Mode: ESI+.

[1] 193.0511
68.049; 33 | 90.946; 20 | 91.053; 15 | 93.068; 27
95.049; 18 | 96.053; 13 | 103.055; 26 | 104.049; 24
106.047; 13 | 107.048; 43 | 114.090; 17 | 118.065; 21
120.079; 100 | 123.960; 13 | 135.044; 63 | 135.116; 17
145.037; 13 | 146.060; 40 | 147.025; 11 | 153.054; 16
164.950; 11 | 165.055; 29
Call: Precursor loses CO to 165.055, C3H2O3 to 107.048. Low-mass fragments fit 118.065 C8H8N+, 104.049 C7H6N+, 103.055 C8H7+. RT 118 s.

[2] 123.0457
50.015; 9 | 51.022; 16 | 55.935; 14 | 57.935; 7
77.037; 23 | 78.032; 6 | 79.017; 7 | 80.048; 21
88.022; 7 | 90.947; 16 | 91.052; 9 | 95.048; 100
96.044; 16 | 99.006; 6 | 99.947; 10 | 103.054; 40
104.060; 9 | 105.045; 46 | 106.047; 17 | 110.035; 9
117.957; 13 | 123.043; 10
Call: C7H7O2+; most likely C7H6O2 as [M+H]+. No structure assigned. Some main peaks are unassigned, so the spectrum may be mixed. RT 121 s.

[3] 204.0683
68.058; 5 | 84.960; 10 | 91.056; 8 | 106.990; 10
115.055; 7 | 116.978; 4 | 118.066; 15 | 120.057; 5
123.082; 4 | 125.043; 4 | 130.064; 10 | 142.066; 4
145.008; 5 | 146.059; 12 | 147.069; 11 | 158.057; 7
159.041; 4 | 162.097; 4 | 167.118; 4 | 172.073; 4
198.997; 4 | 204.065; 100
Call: C11H10NO3+; most likely C11H9NO3 as [M+H]+. No structure assigned. RT 121 s.

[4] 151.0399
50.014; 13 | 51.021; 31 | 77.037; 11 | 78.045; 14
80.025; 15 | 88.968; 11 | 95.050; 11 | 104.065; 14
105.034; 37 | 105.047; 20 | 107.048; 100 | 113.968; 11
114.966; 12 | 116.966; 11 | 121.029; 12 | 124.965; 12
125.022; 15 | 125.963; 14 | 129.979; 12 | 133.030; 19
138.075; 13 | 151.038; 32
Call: Best ion formula, uncertain: C8H7O3+. A better scan would help confirm this. RT 123 s.

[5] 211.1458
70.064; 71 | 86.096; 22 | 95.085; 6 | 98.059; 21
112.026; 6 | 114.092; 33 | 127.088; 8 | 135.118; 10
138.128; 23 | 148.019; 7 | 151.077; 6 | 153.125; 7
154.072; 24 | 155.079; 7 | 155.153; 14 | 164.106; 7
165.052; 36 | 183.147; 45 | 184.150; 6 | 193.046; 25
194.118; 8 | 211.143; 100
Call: Tentatively Cyclo(proline-leucine), CC(C)CC1NC(=O)C2CCCN2C1=O or a related isomer (C11H18N2O2, [M+H]+). Likely class: Carboxylic acids and derivatives. Confidence 0.61. RT 124 s.
Fragment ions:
- 211.143 C11H19N2O2+ precursor
- 194.118 C11H16NO2+
- 164.106 C10H14NO+
- 155.153 C9H19N2+
- 138.128 C9H16N+
- 114.092 C6H12NO+
- 95.085 C7H11+
- 86.096 C5H12N+
- 70.064 C4H8N+
Structure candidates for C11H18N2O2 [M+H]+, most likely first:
- 0.61 Cyclo(proline-leucine), CC(C)CC1NC(=O)C2CCCN2C1=O
- 0.39 something else

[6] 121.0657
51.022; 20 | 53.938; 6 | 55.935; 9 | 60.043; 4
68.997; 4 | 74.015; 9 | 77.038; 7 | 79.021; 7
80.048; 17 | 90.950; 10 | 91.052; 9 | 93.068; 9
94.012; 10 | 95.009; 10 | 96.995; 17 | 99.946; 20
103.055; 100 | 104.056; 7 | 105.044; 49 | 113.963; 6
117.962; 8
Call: Composition C8H9O+; not identified further. Some main peaks are unassigned, so the spectrum may be mixed. RT 131 s.

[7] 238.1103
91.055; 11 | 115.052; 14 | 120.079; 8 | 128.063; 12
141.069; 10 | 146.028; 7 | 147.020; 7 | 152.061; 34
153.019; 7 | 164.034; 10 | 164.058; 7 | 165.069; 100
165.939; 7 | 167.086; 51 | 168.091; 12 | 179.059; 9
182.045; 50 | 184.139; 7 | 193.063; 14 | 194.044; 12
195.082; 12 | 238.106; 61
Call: Precursor loses C4H8 to 182.045. RT 140 s.

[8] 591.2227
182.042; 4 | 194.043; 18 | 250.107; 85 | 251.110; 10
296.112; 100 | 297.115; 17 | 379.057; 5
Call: Best ion formula, uncertain: C28H35N2O12+. This ion alone may not settle the call. Confidence 0.54. RT 148 s.
Fragment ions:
- 296.112 C14H18NO6+
- 250.107 C13H16NO4+
- 194.043 C9H8NO4+

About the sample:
Organism: Stachybotrys
Instrument: Xevo G2 Q-Tof
Dataset: Stachybotrys at
